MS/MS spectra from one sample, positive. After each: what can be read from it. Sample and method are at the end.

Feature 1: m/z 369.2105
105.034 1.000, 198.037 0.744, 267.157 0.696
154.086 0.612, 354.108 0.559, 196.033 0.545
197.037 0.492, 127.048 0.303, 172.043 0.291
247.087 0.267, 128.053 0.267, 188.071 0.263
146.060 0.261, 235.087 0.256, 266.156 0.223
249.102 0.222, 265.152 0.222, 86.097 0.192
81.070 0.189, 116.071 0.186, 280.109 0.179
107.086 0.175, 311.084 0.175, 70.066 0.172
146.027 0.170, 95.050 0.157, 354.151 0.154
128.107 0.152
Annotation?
By mass alone: 154.086 C8H12NO2+, 146.060 C9H8NO+, 128.107 C7H14NO+, 116.071 C5H10NO2+, 107.086 C8H11+, 86.097 C5H12N+, 81.070 C6H9+. Commonly read as 86.097 (leucine or isoleucine immonium), though other structures fit. Observed at 561 s.

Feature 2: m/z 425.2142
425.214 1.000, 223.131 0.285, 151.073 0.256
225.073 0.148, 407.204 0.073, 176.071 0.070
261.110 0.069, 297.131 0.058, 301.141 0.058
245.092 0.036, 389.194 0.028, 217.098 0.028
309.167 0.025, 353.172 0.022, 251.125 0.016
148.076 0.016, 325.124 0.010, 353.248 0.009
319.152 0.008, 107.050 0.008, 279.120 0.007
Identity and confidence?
Tentative composition C20H34NaO8+. This ion alone may not settle the call. Estimated probability 0.64. Observed at 564 s.
Annotated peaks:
- 151.073 C7H12NaO2+
- 223.131 C11H20NaO3+
- 225.073 C9H14NaO5+
- 251.125 C12H20NaO4+
- 261.110 C13H18NaO4+
- 297.131 C13H22NaO6+
- 309.167 C15H26NaO5+
- 407.204 C20H32NaO7+
- 425.214 C20H34NaO8+ (precursor)

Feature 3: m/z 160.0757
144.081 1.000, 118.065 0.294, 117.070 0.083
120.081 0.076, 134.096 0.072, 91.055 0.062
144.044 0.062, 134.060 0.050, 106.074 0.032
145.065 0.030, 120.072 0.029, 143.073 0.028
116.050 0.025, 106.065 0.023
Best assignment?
Ion formula C10H10NO+; adduct and structure open. Observed at 565 s.

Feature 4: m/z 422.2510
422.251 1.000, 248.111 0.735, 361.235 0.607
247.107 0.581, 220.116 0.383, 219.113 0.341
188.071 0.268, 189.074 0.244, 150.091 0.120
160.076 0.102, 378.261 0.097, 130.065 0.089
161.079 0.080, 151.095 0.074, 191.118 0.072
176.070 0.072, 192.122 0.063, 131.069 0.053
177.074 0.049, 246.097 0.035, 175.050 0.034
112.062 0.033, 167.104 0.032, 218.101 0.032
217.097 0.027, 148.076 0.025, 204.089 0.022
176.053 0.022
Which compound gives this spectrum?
Precursor loses CO2 to 378.261. By mass alone: 160.076 C10H10NO+, 150.091 C9H12NO+, 130.065 C9H8N+. Observed at 569 s.

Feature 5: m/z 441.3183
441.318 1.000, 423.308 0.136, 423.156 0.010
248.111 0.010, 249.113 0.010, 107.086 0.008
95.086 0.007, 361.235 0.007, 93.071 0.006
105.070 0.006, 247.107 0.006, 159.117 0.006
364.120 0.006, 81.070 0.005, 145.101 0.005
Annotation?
Ranked ion formulas (unconfirmed): C23H46NaO6+ (score 0.47, explains 64%). Precursor loses H2O to 423.308. By mass alone: 107.086 C8H11+. Observed at 579 s.

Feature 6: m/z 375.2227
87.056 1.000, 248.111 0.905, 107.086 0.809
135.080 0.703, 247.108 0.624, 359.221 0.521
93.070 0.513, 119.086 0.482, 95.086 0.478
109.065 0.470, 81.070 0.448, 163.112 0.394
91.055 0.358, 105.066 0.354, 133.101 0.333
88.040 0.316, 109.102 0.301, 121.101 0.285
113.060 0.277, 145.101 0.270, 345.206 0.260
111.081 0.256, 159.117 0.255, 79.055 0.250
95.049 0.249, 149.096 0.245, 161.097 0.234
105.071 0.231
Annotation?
By mass alone: 163.112 C11H15O+, 159.117 C12H15+, 145.101 C11H13+, 135.080 C9H11O+, 133.101 C10H13+, 121.101 C9H13+, 119.086 C9H11+, 111.081 C7H11O+, 109.102 C8H13+, 109.065 C7H9O+, 107.086 C8H11+, 105.066 C3H9N2O2+, 95.086 C7H11+, 95.049 C6H7O+, 93.070 C7H9+, 88.040 C3H6NO2+, 87.056 C3H7N2O+, 81.070 C6H9+, 79.055 C6H7+. Observed at 580 s.

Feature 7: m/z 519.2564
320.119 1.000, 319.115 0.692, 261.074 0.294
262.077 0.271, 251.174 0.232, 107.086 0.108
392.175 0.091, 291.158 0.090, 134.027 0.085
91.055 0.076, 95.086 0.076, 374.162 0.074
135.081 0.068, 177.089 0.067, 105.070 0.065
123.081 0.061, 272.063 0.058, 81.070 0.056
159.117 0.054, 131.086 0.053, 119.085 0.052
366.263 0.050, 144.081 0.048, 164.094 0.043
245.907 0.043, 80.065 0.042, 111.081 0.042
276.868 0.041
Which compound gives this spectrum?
Tentative composition C26H40NaO9+. Observed at 580 s.

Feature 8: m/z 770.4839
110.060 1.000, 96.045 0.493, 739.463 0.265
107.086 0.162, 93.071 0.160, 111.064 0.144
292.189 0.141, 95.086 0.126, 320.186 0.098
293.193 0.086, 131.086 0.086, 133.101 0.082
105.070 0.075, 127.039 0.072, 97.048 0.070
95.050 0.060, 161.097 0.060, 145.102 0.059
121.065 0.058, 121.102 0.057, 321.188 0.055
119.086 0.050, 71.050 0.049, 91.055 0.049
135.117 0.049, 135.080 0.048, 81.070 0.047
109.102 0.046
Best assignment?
By mass alone: 145.102 C11H13+, 133.101 C10H13+, 131.086 C10H11+, 127.039 C6H7O3+, 121.102 C9H13+, 121.065 C8H9O+, 110.060 C6H8NO+, 107.086 C8H11+, 105.070 C8H9+, 96.045 C5H6NO+, 95.086 C7H11+, 95.050 C6H7O+. Observed at 584 s.

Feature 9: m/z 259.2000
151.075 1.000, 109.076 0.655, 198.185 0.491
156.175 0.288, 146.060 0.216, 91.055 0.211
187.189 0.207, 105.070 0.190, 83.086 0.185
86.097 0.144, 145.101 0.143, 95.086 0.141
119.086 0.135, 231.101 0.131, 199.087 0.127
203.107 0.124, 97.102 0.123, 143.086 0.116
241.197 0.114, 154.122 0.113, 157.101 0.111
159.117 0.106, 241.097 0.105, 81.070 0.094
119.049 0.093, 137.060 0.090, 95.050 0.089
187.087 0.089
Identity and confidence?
By mass alone: 156.175 C10H22N+, 154.122 C9H16NO+. Observed at 586 s.

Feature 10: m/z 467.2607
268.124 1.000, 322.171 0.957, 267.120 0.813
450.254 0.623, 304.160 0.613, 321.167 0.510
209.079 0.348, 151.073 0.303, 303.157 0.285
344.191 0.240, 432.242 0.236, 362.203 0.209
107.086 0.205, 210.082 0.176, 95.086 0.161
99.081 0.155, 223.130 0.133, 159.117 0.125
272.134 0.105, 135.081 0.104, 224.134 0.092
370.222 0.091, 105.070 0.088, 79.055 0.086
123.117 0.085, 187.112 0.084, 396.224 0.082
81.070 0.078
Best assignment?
By mass alone: 159.117 C12H15+, 135.081 C9H11O+, 123.117 C9H15+, 107.086 C8H11+, 105.070 C8H9+, 99.081 C6H11O+, 95.086 C7H11+, 81.070 C6H9+. Observed at 589 s.

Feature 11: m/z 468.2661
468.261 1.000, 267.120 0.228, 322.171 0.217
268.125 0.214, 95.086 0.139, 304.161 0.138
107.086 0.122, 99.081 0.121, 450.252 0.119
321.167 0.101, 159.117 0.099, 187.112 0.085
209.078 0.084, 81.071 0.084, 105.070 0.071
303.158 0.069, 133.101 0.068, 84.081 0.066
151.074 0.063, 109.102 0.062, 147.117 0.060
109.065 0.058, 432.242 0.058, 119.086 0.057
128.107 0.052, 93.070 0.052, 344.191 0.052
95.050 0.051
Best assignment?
By mass alone: 159.117 C12H15+, 147.117 C11H15+, 133.101 C10H13+, 128.107 C7H14NO+, 119.086 C9H11+, 109.102 C8H13+, 109.065 C7H9O+, 107.086 C8H11+, 105.070 C8H9+, 95.086 C7H11+, 95.050 C6H7O+, 93.070 C7H9+, 84.081 C5H10N+. Commonly read as 84.081 (lysine or pipecolate immonium), though other structures fit. Observed at 590 s.

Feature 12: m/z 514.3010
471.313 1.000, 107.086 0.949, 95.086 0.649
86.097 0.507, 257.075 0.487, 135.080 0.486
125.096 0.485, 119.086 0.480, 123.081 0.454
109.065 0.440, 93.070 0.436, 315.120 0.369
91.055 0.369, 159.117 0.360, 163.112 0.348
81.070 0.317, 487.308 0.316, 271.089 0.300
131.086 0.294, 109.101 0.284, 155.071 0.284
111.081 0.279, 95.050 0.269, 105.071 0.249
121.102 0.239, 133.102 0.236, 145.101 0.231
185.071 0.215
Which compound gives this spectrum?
By mass alone: 163.112 C11H15O+, 159.117 C12H15+, 155.071 C8H11O3+, 135.080 C9H11O+, 133.102 C10H13+, 131.086 C10H11+, 125.096 C8H13O+, 123.081 C8H11O+, 121.102 C9H13+, 119.086 C9H11+, 111.081 C7H11O+, 109.101 C8H13+, 109.065 C7H9O+, 107.086 C8H11+, 95.086 C7H11+, 95.050 C6H7O+, 93.070 C7H9+, 91.055 C7H7+, 81.070 C6H9+. Commonly read as 91.055 (benzyl or tropylium), though other structures fit. Observed at 592 s.

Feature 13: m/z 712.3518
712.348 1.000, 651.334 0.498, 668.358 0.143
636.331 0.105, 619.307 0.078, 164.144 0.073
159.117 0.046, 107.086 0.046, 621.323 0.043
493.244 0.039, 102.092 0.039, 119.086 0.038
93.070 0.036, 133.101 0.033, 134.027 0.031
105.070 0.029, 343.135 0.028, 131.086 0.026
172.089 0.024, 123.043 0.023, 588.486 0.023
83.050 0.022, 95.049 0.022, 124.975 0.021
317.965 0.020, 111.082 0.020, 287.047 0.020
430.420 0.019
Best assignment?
By mass alone: 164.144 C11H18N+, 159.117 C12H15+, 133.101 C10H13+, 131.086 C10H11+, 119.086 C9H11+, 107.086 C8H11+, 105.070 C8H9+, 102.092 C5H12NO+, 93.070 C7H9+. Observed at 596 s.

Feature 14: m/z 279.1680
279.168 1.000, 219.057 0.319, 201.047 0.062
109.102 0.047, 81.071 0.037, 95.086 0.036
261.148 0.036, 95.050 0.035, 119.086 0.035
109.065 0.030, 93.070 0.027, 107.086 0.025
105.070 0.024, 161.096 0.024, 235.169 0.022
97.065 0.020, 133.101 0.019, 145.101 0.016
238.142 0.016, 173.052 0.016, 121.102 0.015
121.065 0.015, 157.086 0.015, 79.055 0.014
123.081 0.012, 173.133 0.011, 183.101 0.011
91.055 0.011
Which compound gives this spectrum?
Ion formula C13H24N2NaO3+; adduct and structure open. This ion alone may not settle the call. Observed at 597 s.

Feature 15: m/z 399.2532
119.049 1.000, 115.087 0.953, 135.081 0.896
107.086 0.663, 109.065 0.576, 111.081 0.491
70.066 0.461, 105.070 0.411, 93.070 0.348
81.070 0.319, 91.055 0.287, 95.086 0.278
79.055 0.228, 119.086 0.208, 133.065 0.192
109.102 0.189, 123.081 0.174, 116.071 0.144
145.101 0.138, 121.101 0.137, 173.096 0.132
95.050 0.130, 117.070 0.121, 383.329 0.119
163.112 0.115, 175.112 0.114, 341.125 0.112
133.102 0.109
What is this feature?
By mass alone: 173.096 C12H13O+, 163.112 C11H15O+, 145.101 C11H13+, 135.081 C9H11O+, 133.102 C10H13+, 123.081 C8H11O+, 121.101 C9H13+, 119.086 C9H11+, 117.070 C9H9+, 116.071 C5H10NO2+, 115.087 C5H11N2O+, 111.081 C7H11O+, 109.102 C8H13+, 109.065 C7H9O+, 107.086 C8H11+, 105.070 C8H9+, 95.086 C7H11+, 95.050 C6H7O+, 93.070 C7H9+, 91.055 C7H7+, 81.070 C6H9+, 79.055 C6H7+. Commonly read as 91.055 (benzyl or tropylium), though other structures fit. Observed at 603 s.

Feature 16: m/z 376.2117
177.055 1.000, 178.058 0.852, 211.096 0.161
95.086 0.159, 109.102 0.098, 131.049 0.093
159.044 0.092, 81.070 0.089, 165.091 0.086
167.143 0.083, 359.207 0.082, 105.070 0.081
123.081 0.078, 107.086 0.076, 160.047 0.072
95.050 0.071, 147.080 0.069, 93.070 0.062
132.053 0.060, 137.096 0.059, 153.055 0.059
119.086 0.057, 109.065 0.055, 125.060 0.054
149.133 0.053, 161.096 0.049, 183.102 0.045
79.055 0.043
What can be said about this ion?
Tentative composition C21H30NO5+. Estimated probability 0.86. Observed at 608 s.
Annotated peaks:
- 79.055 C6H7+
- 81.070 C6H9+
- 93.070 C7H9+
- 95.050 C6H7O+
- 95.086 C7H11+
- 105.070 C8H9+
- 107.086 C8H11+
- 109.065 C7H9O+
- 109.102 C8H13+
- 119.086 C9H11+
- 123.081 C8H11O+
- 125.060 C7H9O2+
- 131.049 C9H7O+
- 137.096 C9H13O+
- 147.080 C10H11O+
- 149.133 C11H17+
- 153.055 C8H9O3+
- 159.044 C10H7O2+
- 161.096 C11H13O+
- 165.091 C10H13O2+
- 167.143 C11H19O+
- 177.055 C10H9O3+
- 183.102 C10H15O3+
- 211.096 C11H15O4+

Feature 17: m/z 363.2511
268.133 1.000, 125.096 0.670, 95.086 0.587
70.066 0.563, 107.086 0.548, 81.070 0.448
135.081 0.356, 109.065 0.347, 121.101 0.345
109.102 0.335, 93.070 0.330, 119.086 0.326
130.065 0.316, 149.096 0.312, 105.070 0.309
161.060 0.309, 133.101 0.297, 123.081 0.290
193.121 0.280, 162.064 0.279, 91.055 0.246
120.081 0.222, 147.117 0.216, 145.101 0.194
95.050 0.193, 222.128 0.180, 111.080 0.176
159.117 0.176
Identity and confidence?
By mass alone: 159.117 C12H15+, 149.096 C10H13O+, 147.117 C11H15+, 145.101 C11H13+, 135.081 C9H11O+, 133.101 C10H13+, 130.065 C9H8N+, 125.096 C8H13O+, 123.081 C8H11O+, 121.101 C9H13+, 120.081 C8H10N+, 119.086 C9H11+, 111.080 C7H11O+, 109.102 C8H13+, 109.065 C7H9O+, 107.086 C8H11+, 105.070 C8H9+, 95.086 C7H11+, 95.050 C6H7O+, 93.070 C7H9+, 91.055 C7H7+, 81.070 C6H9+. Commonly read as 130.065 (indole methylene), 120.081 (phenylalanine immonium), 91.055 (benzyl or tropylium), though other structures fit. Observed at 608 s.

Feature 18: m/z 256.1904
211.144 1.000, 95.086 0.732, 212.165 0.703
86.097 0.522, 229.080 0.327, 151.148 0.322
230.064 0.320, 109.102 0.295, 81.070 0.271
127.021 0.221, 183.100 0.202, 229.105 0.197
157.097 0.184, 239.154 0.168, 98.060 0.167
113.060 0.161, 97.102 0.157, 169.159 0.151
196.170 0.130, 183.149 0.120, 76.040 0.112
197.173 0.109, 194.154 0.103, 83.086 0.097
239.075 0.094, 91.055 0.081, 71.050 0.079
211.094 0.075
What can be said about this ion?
Tentative composition C14H26NO3+. This scan alone may not settle the call. Estimated probability 0.86. Observed at 610 s.
Annotated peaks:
- 71.050 C4H7O+
- 81.070 C6H9+
- 83.086 C6H11+
- 91.055 C7H7+
- 95.086 C7H11+
- 97.102 C7H13+
- 109.102 C8H13+
- 113.060 C6H9O2+
- 151.148 C11H19+
- 169.159 C11H21O+
- 194.154 C12H20NO+
- 196.170 C12H22NO+
- 212.165 C12H22NO2+

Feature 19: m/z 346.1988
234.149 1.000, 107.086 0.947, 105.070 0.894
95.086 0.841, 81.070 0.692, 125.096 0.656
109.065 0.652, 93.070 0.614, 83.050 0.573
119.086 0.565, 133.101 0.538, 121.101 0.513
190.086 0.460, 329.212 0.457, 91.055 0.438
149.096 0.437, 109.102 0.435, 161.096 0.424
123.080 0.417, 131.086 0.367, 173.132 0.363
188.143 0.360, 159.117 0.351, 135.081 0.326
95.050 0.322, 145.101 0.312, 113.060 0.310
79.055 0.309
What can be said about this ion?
Ranked ion formulas (unconfirmed): C18H29NNaO4+ (score 0.13, explains 96%). By mass alone: 173.132 C13H17+, 161.096 C11H13O+, 159.117 C12H15+, 149.096 C10H13O+, 145.101 C11H13+, 135.081 C9H11O+, 133.101 C10H13+, 131.086 C10H11+, 125.096 C8H13O+, 123.080 C8H11O+, 121.101 C9H13+, 119.086 C9H11+, 113.060 C6H9O2+, 109.102 C8H13+, 109.065 C7H9O+, 107.086 C8H11+, 105.070 C8H9+, 95.086 C7H11+, 95.050 C6H7O+, 93.070 C7H9+, 91.055 C7H7+, 83.050 C5H7O+, 81.070 C6H9+. Commonly read as 91.055 (benzyl or tropylium), though other structures fit. Observed at 612 s.

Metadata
Species: Streptomyces scabies
Acquired on: Q Exactive
Extract: methanol
Medium: YMS
Genotype: wild type
Dataset: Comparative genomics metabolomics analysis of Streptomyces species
